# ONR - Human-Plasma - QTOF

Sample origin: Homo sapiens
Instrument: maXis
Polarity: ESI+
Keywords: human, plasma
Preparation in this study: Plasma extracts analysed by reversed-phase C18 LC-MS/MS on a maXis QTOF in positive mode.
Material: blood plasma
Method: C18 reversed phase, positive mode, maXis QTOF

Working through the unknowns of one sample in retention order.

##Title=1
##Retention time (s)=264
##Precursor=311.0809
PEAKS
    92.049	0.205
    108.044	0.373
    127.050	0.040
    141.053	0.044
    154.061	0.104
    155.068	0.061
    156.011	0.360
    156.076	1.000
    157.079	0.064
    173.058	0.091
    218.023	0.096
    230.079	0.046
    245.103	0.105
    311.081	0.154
Likely Sulfadimethoxine, COc1cc(NS(=O)(=O)c2ccc(N)cc2)nc(OC)n1 (C12H14N4O4S, [M+H]+). Confidence 0.79.
Structure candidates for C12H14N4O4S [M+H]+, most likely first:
- Sulfadimethoxine, COc1cc(NS(=O)(=O)c2ccc(N)cc2)nc(OC)n1 (0.79)
- sulphamoprine, COc1cc(OC)nc(NS(=O)(=O)c2ccc(N)cc2)n1 (0.09)
- Sulfadoxine, COc1ncnc(NS(=O)(=O)c2ccc(N)cc2)c1OC (0.05)
- something else (0.07)
Peaks:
- 92.049 = C6H6N+
- 108.044 = C6H6NO+
- 127.050 = C5H7N2O2+
- 154.061 = C6H8N3O2+
- 156.011 = C6H6NO2S+
- 156.076 = C6H10N3O2+
- 218.023 = C6H8N3O4S+ loss of C6H7N
- 245.103 = C12H13N4O2+ loss of H2O2S
- 311.081 = C12H15N4O4S+ (precursor)

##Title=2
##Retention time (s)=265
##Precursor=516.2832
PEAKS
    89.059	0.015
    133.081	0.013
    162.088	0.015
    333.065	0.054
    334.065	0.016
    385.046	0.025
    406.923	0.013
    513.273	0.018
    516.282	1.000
Best ion formula, uncertain: C22H46NO10S+. A better scan would help confirm this.

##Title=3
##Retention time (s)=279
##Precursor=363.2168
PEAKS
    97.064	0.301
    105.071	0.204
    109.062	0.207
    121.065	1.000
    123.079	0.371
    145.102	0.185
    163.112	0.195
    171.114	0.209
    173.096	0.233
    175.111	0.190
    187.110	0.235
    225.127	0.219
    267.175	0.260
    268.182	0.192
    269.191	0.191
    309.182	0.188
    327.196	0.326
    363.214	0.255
Likely Hydrocortisone, CC12CCC(=O)C=C1CCC1C2C(O)CC2(C)C1CCC2(O)C(=O)CO or a close isomer (C21H30O5, [M+H]+). Class: Steroids and steroid derivatives. A better scan would help confirm this. Confidence 0.81.
Structure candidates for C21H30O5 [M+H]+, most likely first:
- Hydrocortisone, CC12CCC(=O)C=C1CCC1C2C(O)CC2(C)C1CCC2(O)C(=O)CO (0.27)
- CC12CCC(=O)C=C1CCC1(O)C2CCC2(C)C1CCC2(O)C(=O)CO (0.10)
- CC12CCC(=O)C=C1CCC1C2C(O)CC2(C)C1CCC21OC1(O)CO (0.06)
- CC12CCC(=O)C=C1CCC1C3CCC(O)(C(=O)CO)C3(C)CCC12O (0.05)
- something else (0.52)
Peaks:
- 97.064 = C6H9O+
- 121.065 = C8H9O+
- 123.079 = C8H11O+
- 163.112 = C11H15O+
- 173.096 = C12H13O+
- 175.111 = C12H15O+
- 267.175 = C19H23O+ loss of C2H8O4
- 268.182 = C19H24O+•
- 327.196 = C21H27O3+ loss of 2 H2O
- 363.214 = C21H31O5+ (precursor)

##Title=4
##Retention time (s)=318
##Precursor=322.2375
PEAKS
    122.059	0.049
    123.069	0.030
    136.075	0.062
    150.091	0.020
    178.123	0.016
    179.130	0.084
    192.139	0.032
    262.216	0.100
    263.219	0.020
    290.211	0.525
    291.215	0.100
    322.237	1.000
Tentatively methyl 12-(5-hydroxy-6-methyl-2-pyridinyl)dodecanoate, COC(=O)CCCCCCCCCCCc1ccc(O)c(C)n1 or a related isomer (C19H31NO3, [M+H]+). Confidence 0.50.
Structure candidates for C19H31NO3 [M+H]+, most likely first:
- methyl 12-(5-hydroxy-6-methyl-2-pyridinyl)dodecanoate, COC(=O)CCCCCCCCCCCc1ccc(O)c(C)n1 (0.27)
- something else (0.73)
Peaks:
- 122.059 = C7H8NO+
- 136.075 = C8H10NO+
- 179.130 = C11H17NO+•
- 192.139 = C12H18NO+
- 262.216 = C17H28NO+ loss of C2H4O2
- 290.211 = C18H28NO2+ loss of CH4O
- 322.237 = C19H32NO3+ (precursor)

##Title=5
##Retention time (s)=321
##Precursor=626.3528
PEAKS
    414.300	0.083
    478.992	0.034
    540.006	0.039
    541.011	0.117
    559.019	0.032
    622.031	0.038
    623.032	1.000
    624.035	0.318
Ion formula C32H52NO11+; adduct and structure open. Much of the strong signal is not assigned to this ion.

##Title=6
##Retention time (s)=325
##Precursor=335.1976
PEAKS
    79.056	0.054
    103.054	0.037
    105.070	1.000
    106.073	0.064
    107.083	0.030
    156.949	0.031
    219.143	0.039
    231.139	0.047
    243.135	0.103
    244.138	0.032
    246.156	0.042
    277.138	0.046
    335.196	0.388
Ion C19H23N6+, likely [M+H]+ of C19H22N6; structure open. A better scan would help confirm this. Confidence 0.84.
Peaks:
- 105.070 = C8H9+
- 243.135 = C12H15N6+ loss of C7H8
- 335.196 = C19H23N6+ (precursor)

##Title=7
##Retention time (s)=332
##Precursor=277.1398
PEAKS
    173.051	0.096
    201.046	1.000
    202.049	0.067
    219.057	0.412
Best ion formula, uncertain: C14H22NaO4+. Another ion of the same compound would help confirm this. Much of the strong signal is not assigned to this ion.

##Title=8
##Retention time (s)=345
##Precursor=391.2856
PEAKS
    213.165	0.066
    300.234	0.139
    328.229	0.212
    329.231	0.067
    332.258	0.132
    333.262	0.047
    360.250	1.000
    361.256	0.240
Best ion formula, uncertain: C24H39O4+. A better scan would help confirm this. Much of the strong signal is not assigned to this ion.

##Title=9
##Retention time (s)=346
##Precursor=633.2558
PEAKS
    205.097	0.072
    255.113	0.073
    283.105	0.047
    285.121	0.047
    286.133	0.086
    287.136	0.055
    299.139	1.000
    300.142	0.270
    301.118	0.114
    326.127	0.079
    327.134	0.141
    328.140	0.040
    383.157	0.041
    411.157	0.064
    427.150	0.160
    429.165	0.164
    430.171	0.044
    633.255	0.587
Best ion formula, uncertain: C33H37N4O9+. Confidence 0.66.
Peaks:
- 205.097 = C11H13N2O2+
- 255.113 = C15H15N2O2+
- 286.133 = C19H16N3+
- 299.139 = C17H19N2O3+
- 301.118 = C16H17N2O4+
- 326.127 = C21H16N3O+
- 327.134 = C18H19N2O4+
- 328.140 = C15H22NO7+
- 383.157 = C16H23N4O7+
- 427.150 = C22H23N2O7+
- 429.165 = C22H25N2O7+
- 633.255 = C33H37N4O9+ (precursor)

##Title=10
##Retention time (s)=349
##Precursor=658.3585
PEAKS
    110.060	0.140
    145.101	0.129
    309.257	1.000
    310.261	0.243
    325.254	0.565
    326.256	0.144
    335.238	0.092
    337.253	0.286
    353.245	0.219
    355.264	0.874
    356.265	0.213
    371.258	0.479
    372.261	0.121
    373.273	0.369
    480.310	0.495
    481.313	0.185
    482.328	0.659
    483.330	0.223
Best ion formula, uncertain: C36H52NO10+. This spectrum alone may not be enough to confirm it. Confidence 0.57.
Peaks:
- 110.060 = C6H8NO+
- 145.101 = C11H13+
- 309.257 = C23H33+
- 335.238 = C24H31O+
- 337.253 = C24H33O+
- 355.264 = C24H35O2+
- 371.258 = C24H35O3+
- 373.273 = C24H37O3+
- 480.310 = C30H42NO4+
- 482.328 = C30H44NO4+

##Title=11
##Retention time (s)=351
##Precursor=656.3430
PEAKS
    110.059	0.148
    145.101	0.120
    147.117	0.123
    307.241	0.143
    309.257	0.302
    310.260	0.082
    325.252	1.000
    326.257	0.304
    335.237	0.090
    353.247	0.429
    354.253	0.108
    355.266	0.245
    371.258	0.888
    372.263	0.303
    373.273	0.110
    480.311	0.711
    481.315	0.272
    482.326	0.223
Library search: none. No confident formula. Precursor loses C6H8O6 to 480.311. By mass alone: 147.117 C11H15+, 145.101 C11H13+.

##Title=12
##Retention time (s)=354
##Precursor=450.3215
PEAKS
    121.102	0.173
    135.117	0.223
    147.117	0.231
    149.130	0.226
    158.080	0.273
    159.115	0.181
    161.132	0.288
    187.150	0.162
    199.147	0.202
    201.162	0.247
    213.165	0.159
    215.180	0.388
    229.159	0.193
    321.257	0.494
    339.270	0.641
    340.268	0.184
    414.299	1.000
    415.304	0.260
Likely Glycoursodeoxycholic acid, CC(CCC(=O)NCC(=O)O)C1CCC2C3C(O)CC4CC(O)CCC4(C)C3CCC12C (C26H43NO5, [M+H]+). Confidence 0.81.
Structure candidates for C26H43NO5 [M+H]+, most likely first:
- Glycoursodeoxycholic acid, CC(CCC(=O)NCC(=O)O)C1CCC2C3C(O)CC4CC(O)CCC4(C)C3CCC12C (0.81)
- glycodeoxycholic acid, CC(CCC(=O)NCC(=O)O)C1CCC2C3CCC4CC(O)CCC4(C)C3CC(O)C12C (0.03)
- something else (0.16)
Peaks:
- 121.102 = C9H13+
- 135.117 = C10H15+
- 147.117 = C11H15+
- 158.080 = C7H12NO3+
- 161.132 = C12H17+
- 215.180 = C16H23+
- 229.159 = C16H21O+
- 321.257 = C24H33+
- 414.299 = C26H40NO3+ loss of 2 H2O

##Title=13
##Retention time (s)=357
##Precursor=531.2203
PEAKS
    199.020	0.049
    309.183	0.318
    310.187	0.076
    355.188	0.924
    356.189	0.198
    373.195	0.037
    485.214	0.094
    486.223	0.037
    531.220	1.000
Ion C26H36NaO10+, likely [M+Na]+ of C26H36O10; structure open. Confidence 0.90.
Peaks:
- 199.020 = C6H8NaO6+
- 309.183 = C19H26NaO2+
- 355.188 = C20H28NaO4+
- 485.214 = C25H34NaO8+ loss of CH2O2
- 531.220 = C26H36NaO10+ (precursor)

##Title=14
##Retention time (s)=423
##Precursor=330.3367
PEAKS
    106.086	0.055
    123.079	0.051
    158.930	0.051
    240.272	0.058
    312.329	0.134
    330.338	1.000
Ion formula C20H44NO2+; adduct and structure open.

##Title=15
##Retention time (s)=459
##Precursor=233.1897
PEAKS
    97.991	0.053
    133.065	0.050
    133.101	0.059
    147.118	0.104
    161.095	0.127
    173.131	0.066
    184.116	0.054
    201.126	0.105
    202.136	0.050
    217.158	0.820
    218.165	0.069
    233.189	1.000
Ion C16H25O+, likely [M+H]+ of C16H24O; structure open. Confidence 0.78.
Structure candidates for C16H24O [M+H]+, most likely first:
- 1-(3,5-ditert-butylphenyl)ethanone, CC(=O)c1cc(C(C)(C)C)cc(C(C)(C)C)c1 (0.10)
- something else (0.90)
Peaks:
- 133.065 = C9H9O+
- 133.101 = C10H13+
- 161.095 = C11H13O+ loss of C5H12
- 173.131 = C13H17+ loss of C3H8O
- 217.158 = C15H21O+ loss of CH4
- 233.189 = C16H25O+ (precursor)
